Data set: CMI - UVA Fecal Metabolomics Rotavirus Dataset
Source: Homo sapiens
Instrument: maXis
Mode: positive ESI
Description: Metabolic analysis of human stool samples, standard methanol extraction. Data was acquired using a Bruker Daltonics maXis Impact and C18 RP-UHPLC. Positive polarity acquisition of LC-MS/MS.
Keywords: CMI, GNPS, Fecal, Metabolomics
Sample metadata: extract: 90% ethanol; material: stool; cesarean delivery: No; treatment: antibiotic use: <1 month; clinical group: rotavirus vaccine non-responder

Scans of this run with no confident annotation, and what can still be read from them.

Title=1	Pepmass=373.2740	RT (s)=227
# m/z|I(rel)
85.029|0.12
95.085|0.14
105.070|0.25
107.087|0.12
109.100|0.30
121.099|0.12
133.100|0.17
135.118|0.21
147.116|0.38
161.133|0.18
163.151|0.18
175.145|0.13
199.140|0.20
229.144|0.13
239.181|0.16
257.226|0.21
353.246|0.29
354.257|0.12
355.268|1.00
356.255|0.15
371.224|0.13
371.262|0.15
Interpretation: Tentative composition C24H37O3+.

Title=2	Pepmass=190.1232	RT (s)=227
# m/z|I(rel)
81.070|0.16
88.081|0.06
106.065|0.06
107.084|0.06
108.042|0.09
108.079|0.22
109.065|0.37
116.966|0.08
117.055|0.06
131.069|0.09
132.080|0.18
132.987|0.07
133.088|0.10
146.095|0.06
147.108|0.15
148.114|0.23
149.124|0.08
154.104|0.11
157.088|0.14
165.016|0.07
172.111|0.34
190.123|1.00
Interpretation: Tentative composition C12H16NO+.

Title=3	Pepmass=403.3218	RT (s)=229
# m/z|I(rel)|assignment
95.085|0.08|C7H11+
109.101|0.06|C8H13+
119.085|0.09|C9H11+
129.091|0.13|C7H13O2+
133.101|0.11|C10H13+
135.118|0.08|C10H15+
145.102|0.12|C11H13+
147.120|0.06|
159.117|0.13|C12H15+
161.132|0.07|C12H17+
171.117|0.10|C13H15+
199.150|0.09|
201.165|0.06|C15H21+
213.164|0.13|C16H21+
227.179|0.10|
239.180|0.11|
253.196|0.11|
349.289|0.13|C26H37+ (loss of 3 H2O)
367.302|0.16|
385.312|1.00|C26H41O2+ (loss of H2O)
386.314|0.22|
403.322|0.18|C26H43O3+ (precursor)
Interpretation: [M+H-2H2O]+ of C26H46O5; a weak lead is CC(CCC(O)CCO)C1CCC2C3C(O)CC4CC(O)CCC4(C)C3CC(O)C12C or something close to it. (p = 0.64)

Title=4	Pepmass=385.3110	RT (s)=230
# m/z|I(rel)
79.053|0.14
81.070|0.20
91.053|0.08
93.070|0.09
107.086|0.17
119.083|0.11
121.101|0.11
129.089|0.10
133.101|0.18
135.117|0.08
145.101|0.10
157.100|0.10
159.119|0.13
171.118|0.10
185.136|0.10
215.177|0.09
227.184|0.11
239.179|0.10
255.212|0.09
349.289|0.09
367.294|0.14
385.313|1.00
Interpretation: Ion formula C26H41O2+; adduct and structure open.

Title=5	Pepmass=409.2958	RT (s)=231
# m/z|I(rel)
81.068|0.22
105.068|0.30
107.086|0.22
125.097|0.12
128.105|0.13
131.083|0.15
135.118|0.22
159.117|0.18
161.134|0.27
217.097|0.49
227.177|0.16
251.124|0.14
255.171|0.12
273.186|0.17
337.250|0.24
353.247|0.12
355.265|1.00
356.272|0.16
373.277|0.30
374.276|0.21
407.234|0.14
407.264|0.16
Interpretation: Ion formula C24H41O5+; adduct and structure open.

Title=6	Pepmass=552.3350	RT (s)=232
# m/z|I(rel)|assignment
81.069|0.19|
119.086|0.22|C9H11+
121.101|0.15|C9H13+
122.026|0.17|C3H8NO2S+
133.101|0.29|C10H13+
135.117|0.26|C10H15+
141.092|0.15|C8H13O2+
159.118|0.20|C12H15+
173.133|0.14|C13H17+
175.150|0.16|
201.162|0.18|
213.161|0.17|
255.208|0.17|
395.295|0.29|C27H39O2+
516.315|0.95|C30H46NO4S+ (loss of 2 H2O)
517.321|0.40|
534.327|1.00|C30H48NO5S+ (loss of H2O)
535.326|0.29|
536.324|0.19|
549.311|0.15|
550.303|0.16|
552.339|0.78|C30H50NO6S+ (precursor)
Interpretation: Tentative composition C30H50NO6S+. A better scan would help confirm this. (p = 0.69)

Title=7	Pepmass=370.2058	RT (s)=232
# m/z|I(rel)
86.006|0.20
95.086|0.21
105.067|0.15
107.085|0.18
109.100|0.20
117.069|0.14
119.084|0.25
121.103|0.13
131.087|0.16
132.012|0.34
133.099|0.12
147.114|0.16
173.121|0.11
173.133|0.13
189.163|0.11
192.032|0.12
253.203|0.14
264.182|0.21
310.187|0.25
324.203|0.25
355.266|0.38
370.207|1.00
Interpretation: Tentative composition C19H32NO4S+. A better scan would help confirm this.

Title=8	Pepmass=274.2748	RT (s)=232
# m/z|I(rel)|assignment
85.104|0.01|
88.075|0.12|
89.077|0.01|
95.091|0.01|
102.093|0.02|C5H12NO+
106.086|0.03|C4H12NO2+
107.090|0.01|
139.012|0.01|
145.100|0.01|
150.138|0.01|
155.083|0.01|
179.948|0.01|
191.147|0.01|
213.090|0.01|
218.256|0.01|
231.248|0.01|
236.153|0.01|
237.186|0.01|
256.163|0.02|
256.264|0.08|C16H34NO+ (loss of H2O)
257.272|0.02|
274.276|1.00|C16H36NO2+ (precursor)
Interpretation: C16H36NO2+; most likely C16H35NO2 as [M+H]+. No structure assigned. (p = 0.79).
Chance of each structure: Lauryldiethanolamine, CCCCCCCCCCCCN(CCO)CCO as [M+H]+ (36%) | Palmitic acid, CCCCCCCCCCCCCCCC(=O)O as [M+NH4]+ (22%) | other (42%)

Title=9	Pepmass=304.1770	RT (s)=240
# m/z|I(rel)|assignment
91.056|0.08|
95.086|0.10|C7H11+
96.078|0.06|
104.034|0.06|C3H6NO3+
109.067|0.07|
109.099|0.10|
113.059|1.00|C6H9O2+
114.063|0.09|
124.074|0.08|
135.119|0.08|
142.089|0.08|
159.102|0.07|C8H15O3+
160.081|0.06|
187.147|0.07|
190.021|0.09|
195.096|0.06|
208.178|0.08|
214.169|0.07|
243.154|0.06|
267.163|0.06|
284.181|0.06|
289.104|0.06|
Interpretation: Tentative composition C14H26NO6+. A better scan would help confirm this. (p = 0.80).
Chance of each structure for C14H22O6 [M+NH4]+: C=C(C)C(=O)OCCOCCOCCOC(=O)C(=C)C (28%) | other (72%)

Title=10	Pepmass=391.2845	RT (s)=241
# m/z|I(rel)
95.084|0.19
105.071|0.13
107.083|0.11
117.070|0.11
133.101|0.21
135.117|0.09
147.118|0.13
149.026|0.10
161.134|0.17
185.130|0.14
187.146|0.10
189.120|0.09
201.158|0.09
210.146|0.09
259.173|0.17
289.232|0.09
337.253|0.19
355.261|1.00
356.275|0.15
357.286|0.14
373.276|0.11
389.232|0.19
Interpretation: Ion formula C24H39O4+; adduct and structure open. A better scan would help confirm this.

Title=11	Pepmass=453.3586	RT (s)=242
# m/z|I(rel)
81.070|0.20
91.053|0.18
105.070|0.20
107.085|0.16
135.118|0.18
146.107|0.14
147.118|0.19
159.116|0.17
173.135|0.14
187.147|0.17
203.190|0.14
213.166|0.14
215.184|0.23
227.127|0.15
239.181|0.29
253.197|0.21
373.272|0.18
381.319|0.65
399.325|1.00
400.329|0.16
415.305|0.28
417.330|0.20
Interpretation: Ion formula C27H49O5+; adduct and structure open.

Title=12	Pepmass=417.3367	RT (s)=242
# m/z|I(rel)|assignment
93.068|0.10|
107.086|0.10|C8H11+
109.103|0.18|
119.085|0.13|C9H11+
127.111|0.09|C8H15O+
131.086|0.08|C10H11+
145.100|0.24|
147.117|0.13|C11H15+
157.102|0.14|C12H13+
161.133|0.13|C12H17+
172.125|0.08|
185.131|0.13|
213.165|0.09|C16H21+
227.177|0.09|
253.198|0.15|
255.211|0.09|C19H27+
281.227|0.09|
363.305|0.15|C27H39+ (loss of 3 H2O)
381.316|1.00|C27H41O+ (loss of 2 H2O)
382.322|0.24|
399.327|0.57|C27H43O2+ (loss of H2O)
417.337|0.23|C27H45O3+ (precursor)
Interpretation: C27H45O3+; most likely C27H48O5 as [M+H-2H2O]+. No structure assigned. (p = 0.86).
Chance of each structure for C27H48O5 [M+H-2H2O]+: CC(CO)CC(O)CC(C)C1CCC2C3C(O)CC4CC(O)CCC4(C)C3CC(O)C12C (6%) | Latimerol, CC(CCCC(CO)CO)C1CCC2C3C(O)CC4CC(O)CCC4(C)C3CC(O)C12C (5%) | 5beta-Bufol, CC(CCCC(C)(O)CO)C1CCC2C3C(O)CC4CC(O)CCC4(C)C3CC(O)C12C (4%) | other (85%)

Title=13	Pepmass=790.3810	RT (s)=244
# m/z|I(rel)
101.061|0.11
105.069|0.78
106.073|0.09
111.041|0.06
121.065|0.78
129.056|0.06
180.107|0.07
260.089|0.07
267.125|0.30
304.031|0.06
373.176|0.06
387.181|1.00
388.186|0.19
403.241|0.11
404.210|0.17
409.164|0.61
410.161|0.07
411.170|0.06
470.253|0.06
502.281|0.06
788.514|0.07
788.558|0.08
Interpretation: Tentative composition C44H56NO12+. Another ion of the same compound would help confirm this.

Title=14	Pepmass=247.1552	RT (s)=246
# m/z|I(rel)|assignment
83.086|0.02|
88.982|0.02|
89.023|1.00|C3H5O3+
90.025|0.05|
107.034|0.05|C3H7O4+
115.052|0.02|
117.017|0.04|
121.022|0.02|
124.087|0.03|
135.031|0.15|
145.085|0.22|
148.075|0.03|
155.968|0.02|
160.993|0.04|
163.097|0.04|C7H15O4+ (loss of C5H8O)
164.036|0.03|
170.061|0.02|
173.080|0.02|
183.055|0.02|
194.055|0.03|
198.997|0.02|
244.131|0.02|
Interpretation: C12H23O5+; most likely C12H22O5 as [M+H]+. No structure assigned. A better scan would help confirm this. (p = 0.93).
Chance of each structure for C12H22O5 [M+H]+: dibutyl (s)-malate, CCCCOC(=O)CC(O)C(=O)OCCCC (17%) | butyl 2-(2-butoxy-2-oxoethoxy)acetate, CCCCOC(=O)COCC(=O)OCCCC (5%) | other (78%)

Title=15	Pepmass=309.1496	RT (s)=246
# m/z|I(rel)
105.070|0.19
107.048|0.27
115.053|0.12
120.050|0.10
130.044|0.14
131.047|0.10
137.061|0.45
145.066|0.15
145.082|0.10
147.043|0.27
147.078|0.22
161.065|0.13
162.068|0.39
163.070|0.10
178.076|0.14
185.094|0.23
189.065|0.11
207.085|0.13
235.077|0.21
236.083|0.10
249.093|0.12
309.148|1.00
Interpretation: Tentative composition C20H21O3+. A better scan would help confirm this.

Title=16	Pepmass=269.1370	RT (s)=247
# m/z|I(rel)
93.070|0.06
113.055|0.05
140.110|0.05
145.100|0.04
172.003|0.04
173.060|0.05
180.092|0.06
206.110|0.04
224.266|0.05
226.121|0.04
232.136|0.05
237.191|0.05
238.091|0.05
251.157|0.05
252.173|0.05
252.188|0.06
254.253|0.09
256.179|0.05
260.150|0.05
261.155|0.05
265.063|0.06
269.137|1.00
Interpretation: Ion formula C12H22NaO5+; adduct and structure open. Another ion of the same compound would help confirm this.

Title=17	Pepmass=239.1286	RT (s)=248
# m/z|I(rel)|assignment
77.039|0.05|C6H5+
79.049|0.04|
83.083|0.03|
95.047|0.07|
95.975|0.04|
105.034|0.48|C7H5O+
117.061|0.04|
120.091|0.03|
122.105|0.06|
123.079|0.05|
141.960|0.06|
152.116|0.06|
159.116|0.04|
162.958|0.04|
163.076|1.00|C10H11O2+ (loss of C3H8O2)
164.079|0.13|
179.080|0.05|
197.097|0.04|
211.211|0.03|
213.037|0.04|
220.183|0.04|
223.097|0.04|
Interpretation: C13H19O4+; most likely C13H18O4 as [M+H]+. No structure assigned. A better scan would help confirm this. (p = 0.93).
Chance of each structure for C13H18O4 [M+H]+: 1-(2-hydroxypropoxy)propan-2-yl benzoate, CC(O)COCC(C)OC(=O)c1ccccc1 (30%) | 3-(3-hydroxypropoxy)propyl benzoate, O=C(OCCCOCCCO)c1ccccc1 (11%) | 2-(2-hydroxypropoxy)propyl benzoate, CC(O)COC(C)COC(=O)c1ccccc1 (5%) | 1-(1-hydroxypropan-2-yloxy)propan-2-yl benzoate, CC(CO)OCC(C)OC(=O)c1ccccc1 (5%) | 2-(1-hydroxypropan-2-yloxy)propyl benzoate, CC(CO)OC(C)COC(=O)c1ccccc1 (3%) | other (46%)

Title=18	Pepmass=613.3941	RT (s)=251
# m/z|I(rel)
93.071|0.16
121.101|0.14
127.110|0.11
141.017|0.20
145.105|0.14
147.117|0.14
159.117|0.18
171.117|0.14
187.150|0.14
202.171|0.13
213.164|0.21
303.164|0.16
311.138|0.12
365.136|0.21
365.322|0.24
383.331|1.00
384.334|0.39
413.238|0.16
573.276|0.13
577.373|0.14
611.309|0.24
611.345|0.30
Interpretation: Tentative composition C33H57O10+. A better scan would help confirm this.

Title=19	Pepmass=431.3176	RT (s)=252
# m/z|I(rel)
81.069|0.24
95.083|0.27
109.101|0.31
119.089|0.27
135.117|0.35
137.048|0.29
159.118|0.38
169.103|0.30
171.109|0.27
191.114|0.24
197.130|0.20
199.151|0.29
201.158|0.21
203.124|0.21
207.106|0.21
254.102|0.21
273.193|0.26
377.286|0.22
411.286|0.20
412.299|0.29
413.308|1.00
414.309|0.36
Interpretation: Ion formula C27H43O4+; adduct and structure open. Some main peaks are unassigned, so the spectrum may be mixed.

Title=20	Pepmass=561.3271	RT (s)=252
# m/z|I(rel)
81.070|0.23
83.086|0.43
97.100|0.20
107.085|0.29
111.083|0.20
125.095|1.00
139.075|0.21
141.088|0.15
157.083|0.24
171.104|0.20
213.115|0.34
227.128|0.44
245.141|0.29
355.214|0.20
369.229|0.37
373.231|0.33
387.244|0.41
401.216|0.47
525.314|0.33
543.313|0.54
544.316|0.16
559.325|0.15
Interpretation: Ion formula C28H49O11+; adduct and structure open. A better scan would help confirm this.

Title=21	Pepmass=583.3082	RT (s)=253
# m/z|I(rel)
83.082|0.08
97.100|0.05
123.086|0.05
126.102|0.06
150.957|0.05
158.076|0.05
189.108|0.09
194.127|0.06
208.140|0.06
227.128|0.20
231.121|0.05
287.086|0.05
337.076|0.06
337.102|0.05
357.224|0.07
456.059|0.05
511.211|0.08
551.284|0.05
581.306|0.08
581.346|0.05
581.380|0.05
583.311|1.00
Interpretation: No confident match or formula.

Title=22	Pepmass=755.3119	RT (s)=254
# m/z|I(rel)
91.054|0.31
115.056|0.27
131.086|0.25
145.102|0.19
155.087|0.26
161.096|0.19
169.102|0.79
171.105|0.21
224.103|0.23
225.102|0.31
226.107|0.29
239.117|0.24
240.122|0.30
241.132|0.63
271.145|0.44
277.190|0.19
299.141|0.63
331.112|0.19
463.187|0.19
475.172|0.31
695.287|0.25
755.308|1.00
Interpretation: Small ions: 169.102 C13H13+, 145.102 C11H13+, 131.086 C10H11+.
